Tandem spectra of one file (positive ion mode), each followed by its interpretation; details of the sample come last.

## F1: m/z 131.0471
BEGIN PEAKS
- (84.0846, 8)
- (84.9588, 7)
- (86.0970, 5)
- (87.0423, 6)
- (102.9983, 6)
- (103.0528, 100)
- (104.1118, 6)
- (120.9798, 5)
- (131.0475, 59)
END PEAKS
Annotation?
Neutral losses: CO to 103.0528. Fragments with one fitting formula: 103.0528 C8H7+. Observed at 0.7 min.

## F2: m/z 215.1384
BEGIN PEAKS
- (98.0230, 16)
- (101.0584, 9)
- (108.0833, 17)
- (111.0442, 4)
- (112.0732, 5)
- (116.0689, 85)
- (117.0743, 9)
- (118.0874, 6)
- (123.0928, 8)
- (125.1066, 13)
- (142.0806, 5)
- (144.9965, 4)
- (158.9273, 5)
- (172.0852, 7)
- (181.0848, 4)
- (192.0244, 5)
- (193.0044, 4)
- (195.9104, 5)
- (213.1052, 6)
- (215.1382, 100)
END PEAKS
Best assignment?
C10H19N2O3+; most likely C10H18N2O3 as [M+H]+. No structure assigned. This scan alone may not settle the call. Estimated probability 0.92. Observed at 0.6 min.
Fragment ions: m/z 98.0230 C4H4NO2+; m/z 101.0584 C5H9O2+; m/z 111.0442 C6H7O2+; m/z 116.0689 C5H10NO2+ loss of C5H9NO; m/z 125.1066 C7H13N2+ loss of C3H6O3; m/z 215.1382 C10H19N2O3+ (precursor)

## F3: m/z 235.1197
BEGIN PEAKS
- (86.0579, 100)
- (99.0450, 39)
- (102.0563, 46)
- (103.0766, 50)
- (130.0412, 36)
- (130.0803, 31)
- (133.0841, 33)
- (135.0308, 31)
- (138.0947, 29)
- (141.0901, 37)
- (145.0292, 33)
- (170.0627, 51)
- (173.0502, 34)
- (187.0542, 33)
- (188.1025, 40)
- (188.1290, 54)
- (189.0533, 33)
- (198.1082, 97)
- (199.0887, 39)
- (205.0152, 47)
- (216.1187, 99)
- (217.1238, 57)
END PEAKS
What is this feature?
Neutral losses: C5H8O4 to 103.0766. Fragments with one fitting formula: 141.0901 C8H13O2+. Observed at 1.9 min.

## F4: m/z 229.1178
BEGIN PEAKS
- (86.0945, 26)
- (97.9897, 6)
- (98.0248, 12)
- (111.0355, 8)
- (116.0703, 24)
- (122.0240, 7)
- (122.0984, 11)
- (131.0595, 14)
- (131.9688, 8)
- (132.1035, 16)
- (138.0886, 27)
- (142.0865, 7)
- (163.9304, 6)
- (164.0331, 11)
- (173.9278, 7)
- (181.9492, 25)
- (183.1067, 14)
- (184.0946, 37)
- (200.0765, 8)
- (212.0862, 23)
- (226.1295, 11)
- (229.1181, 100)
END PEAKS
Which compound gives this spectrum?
Tentative composition C10H17N2O4+. This scan alone may not settle the call. Observed at 1.4 min.

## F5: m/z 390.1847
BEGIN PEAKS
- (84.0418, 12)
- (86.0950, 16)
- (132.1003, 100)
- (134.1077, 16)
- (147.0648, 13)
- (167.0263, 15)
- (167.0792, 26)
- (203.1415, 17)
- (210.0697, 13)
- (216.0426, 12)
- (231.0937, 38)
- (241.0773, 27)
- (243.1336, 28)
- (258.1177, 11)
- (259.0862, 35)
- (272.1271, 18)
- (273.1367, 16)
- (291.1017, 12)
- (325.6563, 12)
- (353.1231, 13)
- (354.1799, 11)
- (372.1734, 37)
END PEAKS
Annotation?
C16H28N3O8+; most likely C16H27N3O8 as [M+H]+. No structure assigned. This scan alone may not settle the call. Estimated probability 0.76. Observed at 2.0 min.
Ranked candidates for C16H27N3O8 [M+H]+: Glu-Glu-Ile, CCC(C)C(NC(=O)C(CCC(=O)O)NC(=O)C(N)CCC(=O)O)C(=O)O, p=0.13; Glu-Glu-Leu, CC(C)CC(NC(=O)C(CCC(=O)O)NC(=O)C(N)CCC(=O)O)C(=O)O, p=0.10; not listed, p=0.77
Fragment ions: m/z 86.0950 C5H12N+; m/z 132.1003 C6H14NO2+; m/z 147.0648 C6H11O4+; m/z 203.1415 C14H19O+; m/z 210.0697 C5H12N3O6+; m/z 243.1336 C11H19N2O4+; m/z 258.1177 C8H20NO8+; m/z 372.1734 C16H26N3O7+ loss of H2O

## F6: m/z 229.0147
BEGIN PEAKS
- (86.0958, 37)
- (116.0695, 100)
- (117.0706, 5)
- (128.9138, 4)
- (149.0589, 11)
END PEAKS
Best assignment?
Neutral losses: SO3 to 149.0589. Observed at 2.0 min.

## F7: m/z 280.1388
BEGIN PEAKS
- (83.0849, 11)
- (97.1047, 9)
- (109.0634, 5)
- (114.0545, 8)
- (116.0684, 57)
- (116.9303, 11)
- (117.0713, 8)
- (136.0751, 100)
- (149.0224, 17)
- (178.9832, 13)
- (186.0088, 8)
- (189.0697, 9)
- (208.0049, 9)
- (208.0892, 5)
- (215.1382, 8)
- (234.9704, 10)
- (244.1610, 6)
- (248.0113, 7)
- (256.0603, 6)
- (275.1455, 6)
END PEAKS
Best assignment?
Tentative composition C11H22NO7+. This scan alone may not settle the call. Estimated probability 0.79. Observed at 1.2 min.
Fragment ions: m/z 83.0849 C6H11+; m/z 109.0634 C7H9O+; m/z 114.0545 C5H8NO2+; m/z 136.0751 C8H10NO+; m/z 149.0224 C8H5O3+

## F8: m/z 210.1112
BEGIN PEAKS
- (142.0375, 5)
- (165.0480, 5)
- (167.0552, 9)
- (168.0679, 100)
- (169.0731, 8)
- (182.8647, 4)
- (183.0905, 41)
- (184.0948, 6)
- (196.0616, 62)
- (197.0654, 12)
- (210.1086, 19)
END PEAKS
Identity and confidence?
Tentative composition C11H16NO3+. This scan alone may not settle the call. Much of the strong signal is not assigned to this ion. Observed at 1.9 min.

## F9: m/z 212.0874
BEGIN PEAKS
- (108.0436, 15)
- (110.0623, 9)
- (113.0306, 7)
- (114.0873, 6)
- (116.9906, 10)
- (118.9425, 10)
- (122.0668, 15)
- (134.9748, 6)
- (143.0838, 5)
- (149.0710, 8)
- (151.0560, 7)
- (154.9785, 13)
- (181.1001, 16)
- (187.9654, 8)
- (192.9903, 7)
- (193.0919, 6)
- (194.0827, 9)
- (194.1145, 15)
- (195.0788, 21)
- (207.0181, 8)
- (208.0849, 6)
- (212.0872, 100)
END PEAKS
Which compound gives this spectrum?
Tentative composition C8H15NNaO4+. This ion alone may not settle the call. Observed at 0.6 min.

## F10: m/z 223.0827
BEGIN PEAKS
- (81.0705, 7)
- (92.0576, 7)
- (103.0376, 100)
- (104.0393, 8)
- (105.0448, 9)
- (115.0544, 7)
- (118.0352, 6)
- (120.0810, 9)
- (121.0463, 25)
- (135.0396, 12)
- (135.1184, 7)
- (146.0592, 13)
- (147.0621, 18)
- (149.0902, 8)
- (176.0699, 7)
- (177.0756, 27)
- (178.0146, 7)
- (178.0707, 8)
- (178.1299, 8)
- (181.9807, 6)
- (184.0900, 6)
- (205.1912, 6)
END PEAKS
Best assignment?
Tentative composition C9H11N4O3+. This scan alone may not settle the call. Estimated probability 0.72. Observed at 1.0 min.
Ranked candidates for C9H10N4O3 [M+H]+: 3-azido-2-nitro-3-phenylpropan-1-ol, [N-]=[N+]=NC(c1ccccc1)C(CO)[N+](=O)[O-], p=0.08; 3-Azido-tyrosine, [N-]=[N+]=Nc1cc(CC(N)C(=O)O)ccc1O, p=0.05; not listed, p=0.87
Fragment ions: m/z 103.0376 C4H7O3+; m/z 177.0756 C8H9N4O+ loss of CH2O2

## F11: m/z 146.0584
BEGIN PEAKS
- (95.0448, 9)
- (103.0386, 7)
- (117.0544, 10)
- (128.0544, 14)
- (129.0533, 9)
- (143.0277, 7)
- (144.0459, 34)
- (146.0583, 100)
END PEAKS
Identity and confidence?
Tentative composition C9H8NO+. This scan alone may not settle the call. Observed at 0.9 min.

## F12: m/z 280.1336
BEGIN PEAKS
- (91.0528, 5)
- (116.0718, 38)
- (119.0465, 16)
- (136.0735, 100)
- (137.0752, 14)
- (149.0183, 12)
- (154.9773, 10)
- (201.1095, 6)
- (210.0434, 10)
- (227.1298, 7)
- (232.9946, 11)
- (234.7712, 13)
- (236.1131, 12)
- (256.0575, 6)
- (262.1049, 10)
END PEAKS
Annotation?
Tentative composition C18H18NO2+. This scan alone may not settle the call. Much of the strong signal is not assigned to this ion. Observed at 1.2 min.

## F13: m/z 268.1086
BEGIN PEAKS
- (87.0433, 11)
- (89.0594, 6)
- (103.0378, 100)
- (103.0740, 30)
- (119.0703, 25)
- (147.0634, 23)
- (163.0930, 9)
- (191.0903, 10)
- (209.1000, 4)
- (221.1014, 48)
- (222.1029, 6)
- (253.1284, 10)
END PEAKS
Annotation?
Fragments with one fitting formula: 89.0594 C4H9O2+, 87.0433 C4H7O2+. Observed at 1.8 min.

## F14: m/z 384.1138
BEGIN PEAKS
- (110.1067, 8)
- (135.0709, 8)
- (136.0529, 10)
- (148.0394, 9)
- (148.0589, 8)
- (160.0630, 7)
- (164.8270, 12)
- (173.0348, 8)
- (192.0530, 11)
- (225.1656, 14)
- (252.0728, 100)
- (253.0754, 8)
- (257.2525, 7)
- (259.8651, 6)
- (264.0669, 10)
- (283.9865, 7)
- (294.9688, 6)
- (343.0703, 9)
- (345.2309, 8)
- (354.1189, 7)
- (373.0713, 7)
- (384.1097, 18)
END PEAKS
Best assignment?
Likely S-N6-succinyladenosine, O=C(O)CC(Nc1ncnc2c1ncn2C1OC(CO)C(O)C1O)C(=O)O (C14H17N5O8, [M+H]+). Estimated probability 0.71. Observed at 1.3 min.
Ranked candidates for C14H17N5O8 [M+H]+: S-N6-succinyladenosine, O=C(O)CC(Nc1ncnc2c1ncn2C1OC(CO)C(O)C1O)C(=O)O, p=0.71; not listed, p=0.29
Fragment ions: m/z 148.0589 C5H10NO4+; m/z 252.0728 C11H12N2O5+•; m/z 384.1097 C14H18N5O8+ (precursor)

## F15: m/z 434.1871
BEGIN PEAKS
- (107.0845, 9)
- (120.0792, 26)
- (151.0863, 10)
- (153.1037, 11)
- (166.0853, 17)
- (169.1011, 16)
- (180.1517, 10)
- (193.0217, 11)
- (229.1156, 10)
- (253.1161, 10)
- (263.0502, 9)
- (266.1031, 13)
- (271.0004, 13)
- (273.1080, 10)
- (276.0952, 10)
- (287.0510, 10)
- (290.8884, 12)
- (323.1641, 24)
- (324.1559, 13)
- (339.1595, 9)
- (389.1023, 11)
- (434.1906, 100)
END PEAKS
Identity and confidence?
Fragments with one fitting formula: 120.0792 C8H10N+, 107.0845 C8H11+. Possible markers: 120.0792 (phenylalanine immonium). Observed at 0.7 min.

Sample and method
Organism: Homo sapiens
Instrument: maXis
Study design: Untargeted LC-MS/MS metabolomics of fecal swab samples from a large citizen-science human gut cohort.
Material: feces
Extract: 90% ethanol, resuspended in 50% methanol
Clinical group: healthy
Data set: AmericanGut3K dataset
